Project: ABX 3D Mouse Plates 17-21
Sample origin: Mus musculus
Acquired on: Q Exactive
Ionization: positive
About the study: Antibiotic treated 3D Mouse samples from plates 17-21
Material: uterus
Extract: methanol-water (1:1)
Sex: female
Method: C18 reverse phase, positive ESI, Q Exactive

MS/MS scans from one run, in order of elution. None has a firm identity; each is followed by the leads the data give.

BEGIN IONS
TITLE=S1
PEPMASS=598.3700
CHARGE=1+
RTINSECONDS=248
70.0656 5 C4H8N+
86.0966 27 C5H12N+
104.1071 93 C5H14NO+
111.0683 6
140.9803 5
179.0408 6
184.0733 100 C5H15NO4P+
278.6964 7
END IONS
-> C28H57NO10P+; most likely C28H56NO10P as [M+H]+. No structure assigned.

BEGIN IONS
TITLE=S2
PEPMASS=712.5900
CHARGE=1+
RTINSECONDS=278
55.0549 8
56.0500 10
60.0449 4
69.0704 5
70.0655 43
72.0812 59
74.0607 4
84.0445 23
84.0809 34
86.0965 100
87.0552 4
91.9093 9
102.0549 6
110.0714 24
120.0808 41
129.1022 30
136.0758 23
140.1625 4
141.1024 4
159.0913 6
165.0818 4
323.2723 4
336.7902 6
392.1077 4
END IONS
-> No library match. No formula scored well. Low-mass fragments fit 159.0913 C10H11N2+, 136.0758 C8H10NO+, 129.1022 C6H13N2O+, 120.0808 C8H10N+, 110.0714 C5H8N3+, 102.0549 C4H8NO2+, 86.0965 C5H12N+, 84.0809 C5H10N+, 84.0445 C4H6NO+, 72.0812 C4H10N+, 70.0655 C4H8N+, 56.0500 C3H6N+, 55.0549 C4H7+.

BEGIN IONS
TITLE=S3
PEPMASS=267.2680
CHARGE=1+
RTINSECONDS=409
55.0547 7 C4H7+
57.0704 49 C4H9+
67.0546 20 C5H7+
69.0703 11 C5H9+ (loss of C13H26O)
71.0859 30 C5H11+ (loss of C13H24O)
75.9845 4
81.0700 32 C6H9+ (loss of C12H26O)
83.0858 19 C6H11+ (loss of C12H24O)
85.1013 25 C6H13+ (loss of C12H22O)
95.0856 40 C7H11+ (loss of C11H24O)
97.1013 8 C7H13+ (loss of C11H22O)
109.1012 10 C8H13+ (loss of C10H22O)
123.1171 7 C9H15+ (loss of C9H20O)
192.9114 18
202.8955 39
210.9225 11
220.9063 100
221.9077 6
238.9146 15
243.8989 6
END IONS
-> Composition C18H35O+; not identified further. Likely class: Fatty Acyls.

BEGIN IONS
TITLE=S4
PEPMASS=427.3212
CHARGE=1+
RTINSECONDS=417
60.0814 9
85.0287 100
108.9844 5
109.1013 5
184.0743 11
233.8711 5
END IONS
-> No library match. No formula scored well. Low-mass fragments fit 85.0287 C4H5O2+, 60.0814 C3H10N+.
